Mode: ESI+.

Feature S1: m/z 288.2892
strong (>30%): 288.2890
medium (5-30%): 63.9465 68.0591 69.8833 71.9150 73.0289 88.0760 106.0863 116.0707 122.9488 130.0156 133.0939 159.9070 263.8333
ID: Ion formula C17H38NO2+; adduct and structure open. Possibly formed in the source. The spectrum may be mixed. It comes off at 99 s. Energy setting: 30.

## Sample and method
MS platform: Thermo Q Exactive HF-X Orbitrap
Run type: pooled QC
Method: reversed phase C30, polarity switching
Sample metadata: chromatography: Reversed phase; Thermo Accucore C30 (150 x 2.1 mm, 2.6 µm); material: Blood (plasma); sample source: Plasma VLDL Fraction
Dataset: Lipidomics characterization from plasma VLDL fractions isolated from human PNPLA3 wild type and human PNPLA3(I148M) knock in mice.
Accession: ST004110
